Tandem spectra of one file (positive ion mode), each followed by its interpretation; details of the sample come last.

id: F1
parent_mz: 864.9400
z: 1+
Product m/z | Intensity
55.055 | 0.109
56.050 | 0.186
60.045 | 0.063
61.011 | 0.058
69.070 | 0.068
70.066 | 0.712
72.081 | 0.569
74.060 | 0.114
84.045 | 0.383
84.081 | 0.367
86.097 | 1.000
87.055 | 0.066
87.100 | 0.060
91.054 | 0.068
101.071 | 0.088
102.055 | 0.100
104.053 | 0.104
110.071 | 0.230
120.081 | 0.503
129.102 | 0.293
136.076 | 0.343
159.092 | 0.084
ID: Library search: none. Formula: undetermined. Small ions: 159.092 C10H11N2+, 136.076 C8H10NO+, 129.102 C6H13N2O+, 120.081 C8H10N+, 110.071 C5H8N3+, 102.055 C4H8NO2+, 101.071 C4H9N2O+, 91.054 C7H7+, 87.055 C3H7N2O+, 86.097 C5H12N+, 84.081 C5H10N+, 84.045 C4H6NO+, 74.060 C3H8NO+, 72.081 C4H10N+, 70.066 C4H8N+, 69.070 C5H9+, 60.045 C2H6NO+, 56.050 C3H6N+, 55.055 C4H7+. Observed at 5.0 min.

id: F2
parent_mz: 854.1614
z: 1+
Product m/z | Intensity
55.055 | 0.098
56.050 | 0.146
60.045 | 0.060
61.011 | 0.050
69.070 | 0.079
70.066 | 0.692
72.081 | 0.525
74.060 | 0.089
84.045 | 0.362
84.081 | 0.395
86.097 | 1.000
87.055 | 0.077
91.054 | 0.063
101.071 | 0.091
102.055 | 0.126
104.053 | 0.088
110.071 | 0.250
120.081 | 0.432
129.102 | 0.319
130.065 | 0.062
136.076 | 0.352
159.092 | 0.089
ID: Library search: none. Formula: undetermined. Small ions: 159.092 C10H11N2+, 136.076 C8H10NO+, 130.065 C9H8N+, 129.102 C6H13N2O+, 120.081 C8H10N+, 110.071 C5H8N3+, 102.055 C4H8NO2+, 101.071 C4H9N2O+, 91.054 C7H7+, 87.055 C3H7N2O+, 86.097 C5H12N+, 84.081 C5H10N+, 84.045 C4H6NO+, 74.060 C3H8NO+, 72.081 C4H10N+, 70.066 C4H8N+, 69.070 C5H9+, 60.045 C2H6NO+, 56.050 C3H6N+, 55.055 C4H7+. Observed at 5.2 min.

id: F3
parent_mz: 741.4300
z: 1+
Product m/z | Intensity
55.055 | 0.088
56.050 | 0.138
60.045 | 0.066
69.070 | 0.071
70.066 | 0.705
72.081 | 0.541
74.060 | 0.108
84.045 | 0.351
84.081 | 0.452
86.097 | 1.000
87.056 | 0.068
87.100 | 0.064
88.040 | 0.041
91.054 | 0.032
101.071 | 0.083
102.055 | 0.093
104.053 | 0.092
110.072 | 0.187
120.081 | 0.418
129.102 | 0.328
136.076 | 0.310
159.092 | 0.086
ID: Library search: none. Ranked ion formulas (unconfirmed): C36H61N4O12+ (94% of fragment height). Small ions: 159.092 C10H11N2+, 136.076 C8H10NO+, 129.102 C6H13N2O+, 120.081 C8H10N+, 110.072 C5H8N3+, 102.055 C4H8NO2+, 101.071 C4H9N2O+, 87.056 C3H7N2O+, 86.097 C5H12N+, 84.081 C5H10N+, 84.045 C4H6NO+, 74.060 C3H8NO+, 72.081 C4H10N+, 70.066 C4H8N+, 69.070 C5H9+, 60.045 C2H6NO+, 56.050 C3H6N+, 55.055 C4H7+. Observed at 5.4 min.

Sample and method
Source: Mus musculus
Instrument: Q Exactive
Extract: methanol-water (1:1)
Method: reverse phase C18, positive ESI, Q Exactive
Dataset: ABX 3D Mouse Plates 1-16
